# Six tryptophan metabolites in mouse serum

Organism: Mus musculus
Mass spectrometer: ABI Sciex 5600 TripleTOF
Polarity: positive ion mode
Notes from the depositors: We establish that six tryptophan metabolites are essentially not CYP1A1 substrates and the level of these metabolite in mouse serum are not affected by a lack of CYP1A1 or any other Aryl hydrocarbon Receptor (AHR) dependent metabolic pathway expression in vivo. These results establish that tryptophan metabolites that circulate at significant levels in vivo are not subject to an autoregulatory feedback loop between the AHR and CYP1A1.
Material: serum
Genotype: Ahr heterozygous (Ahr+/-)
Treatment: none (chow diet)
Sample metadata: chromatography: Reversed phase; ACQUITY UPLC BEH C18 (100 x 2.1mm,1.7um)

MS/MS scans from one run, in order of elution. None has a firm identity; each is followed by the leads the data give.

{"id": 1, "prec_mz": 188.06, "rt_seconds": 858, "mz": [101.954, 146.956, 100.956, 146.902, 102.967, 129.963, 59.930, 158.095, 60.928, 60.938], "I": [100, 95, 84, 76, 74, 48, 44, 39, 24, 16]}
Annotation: Likely inorganic or metal-containing ion. This scan alone may not settle the call.

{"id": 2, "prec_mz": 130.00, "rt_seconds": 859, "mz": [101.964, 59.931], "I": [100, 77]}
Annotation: Likely inorganic or metal-containing ion. This scan alone may not settle the call.

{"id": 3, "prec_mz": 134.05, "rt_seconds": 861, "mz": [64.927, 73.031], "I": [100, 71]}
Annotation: Likely inorganic or metal-containing ion. This scan alone may not settle the call.

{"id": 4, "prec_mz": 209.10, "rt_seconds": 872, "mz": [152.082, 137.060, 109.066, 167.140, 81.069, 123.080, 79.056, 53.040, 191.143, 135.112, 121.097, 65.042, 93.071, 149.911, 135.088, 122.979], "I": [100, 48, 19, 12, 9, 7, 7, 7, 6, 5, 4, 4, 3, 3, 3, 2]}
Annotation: Low-mass fragments fit 81.069 C6H9+. No confident formula. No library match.

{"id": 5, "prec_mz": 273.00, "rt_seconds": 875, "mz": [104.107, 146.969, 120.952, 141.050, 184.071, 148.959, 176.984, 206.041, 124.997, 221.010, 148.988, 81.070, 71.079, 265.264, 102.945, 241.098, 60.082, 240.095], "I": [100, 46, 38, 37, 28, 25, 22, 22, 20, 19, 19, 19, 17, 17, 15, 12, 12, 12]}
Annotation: Likely inorganic or metal-containing ion. This scan alone may not settle the call.

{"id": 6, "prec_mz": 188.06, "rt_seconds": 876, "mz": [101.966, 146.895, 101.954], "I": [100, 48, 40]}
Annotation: Likely inorganic or metal-containing ion. This scan alone may not settle the call.

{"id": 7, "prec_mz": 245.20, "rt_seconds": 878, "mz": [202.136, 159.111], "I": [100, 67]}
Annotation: Likely inorganic or metal-containing ion. This scan alone may not settle the call.

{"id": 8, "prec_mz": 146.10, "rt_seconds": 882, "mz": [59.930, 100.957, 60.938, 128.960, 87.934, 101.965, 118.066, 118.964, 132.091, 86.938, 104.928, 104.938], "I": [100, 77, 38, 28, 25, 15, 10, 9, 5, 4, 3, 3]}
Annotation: Likely inorganic or metal-containing ion.

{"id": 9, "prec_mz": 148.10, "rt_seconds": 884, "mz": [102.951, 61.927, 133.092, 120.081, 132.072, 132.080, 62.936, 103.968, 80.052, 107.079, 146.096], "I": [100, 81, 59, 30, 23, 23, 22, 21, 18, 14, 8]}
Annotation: Likely inorganic or metal-containing ion. This scan alone may not settle the call.

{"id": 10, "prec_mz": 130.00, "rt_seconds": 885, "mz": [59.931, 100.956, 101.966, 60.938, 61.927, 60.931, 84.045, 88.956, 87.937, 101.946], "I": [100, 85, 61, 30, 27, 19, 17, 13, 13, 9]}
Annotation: Likely inorganic or metal-containing ion.

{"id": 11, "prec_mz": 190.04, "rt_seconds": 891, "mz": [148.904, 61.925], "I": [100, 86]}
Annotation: Likely inorganic or metal-containing ion. This scan alone may not settle the call.

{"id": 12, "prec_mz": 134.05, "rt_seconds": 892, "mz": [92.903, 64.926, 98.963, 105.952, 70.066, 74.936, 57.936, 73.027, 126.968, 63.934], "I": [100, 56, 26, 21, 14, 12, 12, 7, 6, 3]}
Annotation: Likely inorganic or metal-containing ion.

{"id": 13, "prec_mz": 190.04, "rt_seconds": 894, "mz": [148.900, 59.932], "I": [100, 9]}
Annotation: Likely inorganic or metal-containing ion. This scan alone may not settle the call.

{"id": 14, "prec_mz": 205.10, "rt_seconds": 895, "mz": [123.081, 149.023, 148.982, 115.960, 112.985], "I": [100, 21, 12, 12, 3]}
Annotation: No confident formula. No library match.

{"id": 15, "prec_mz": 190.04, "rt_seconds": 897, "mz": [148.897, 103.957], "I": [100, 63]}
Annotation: Likely inorganic or metal-containing ion. This scan alone may not settle the call.

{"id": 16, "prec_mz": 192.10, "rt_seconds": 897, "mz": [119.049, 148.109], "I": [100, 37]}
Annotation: Likely inorganic or metal-containing ion. This scan alone may not settle the call.

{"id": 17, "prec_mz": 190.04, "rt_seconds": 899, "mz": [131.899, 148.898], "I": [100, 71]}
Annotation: Likely inorganic or metal-containing ion. This scan alone may not settle the call.

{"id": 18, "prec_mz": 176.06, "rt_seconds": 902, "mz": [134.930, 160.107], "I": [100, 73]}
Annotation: Likely inorganic or metal-containing ion. This scan alone may not settle the call.

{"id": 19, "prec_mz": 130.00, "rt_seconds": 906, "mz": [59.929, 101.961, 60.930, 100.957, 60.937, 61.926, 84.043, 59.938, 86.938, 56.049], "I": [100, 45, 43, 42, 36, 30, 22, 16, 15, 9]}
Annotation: Likely inorganic or metal-containing ion.

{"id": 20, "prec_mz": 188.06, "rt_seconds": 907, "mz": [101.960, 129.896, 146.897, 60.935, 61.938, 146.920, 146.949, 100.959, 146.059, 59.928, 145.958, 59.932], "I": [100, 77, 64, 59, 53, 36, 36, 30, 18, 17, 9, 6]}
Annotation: Likely inorganic or metal-containing ion. This scan alone may not settle the call.

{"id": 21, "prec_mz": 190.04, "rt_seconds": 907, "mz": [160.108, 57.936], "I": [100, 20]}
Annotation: Likely inorganic or metal-containing ion. This scan alone may not settle the call.

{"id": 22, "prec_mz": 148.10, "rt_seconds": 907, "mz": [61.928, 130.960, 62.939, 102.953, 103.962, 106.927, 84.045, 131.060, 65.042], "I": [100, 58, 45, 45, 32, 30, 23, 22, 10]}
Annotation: Likely inorganic or metal-containing ion.

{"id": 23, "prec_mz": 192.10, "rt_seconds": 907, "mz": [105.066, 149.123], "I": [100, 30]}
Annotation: Likely inorganic or metal-containing ion. This scan alone may not settle the call.

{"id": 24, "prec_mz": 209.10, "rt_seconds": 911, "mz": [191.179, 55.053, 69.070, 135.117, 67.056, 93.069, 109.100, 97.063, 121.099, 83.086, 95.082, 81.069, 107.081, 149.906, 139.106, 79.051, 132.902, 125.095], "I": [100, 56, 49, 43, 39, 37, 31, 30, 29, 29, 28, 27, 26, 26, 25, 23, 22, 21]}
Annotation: Likely inorganic or metal-containing ion. This scan alone may not settle the call.

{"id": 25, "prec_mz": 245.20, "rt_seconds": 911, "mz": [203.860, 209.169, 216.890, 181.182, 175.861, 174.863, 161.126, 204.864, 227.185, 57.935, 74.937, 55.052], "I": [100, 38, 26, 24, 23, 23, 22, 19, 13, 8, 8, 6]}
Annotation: Likely inorganic or metal-containing ion. This scan alone may not settle the call.
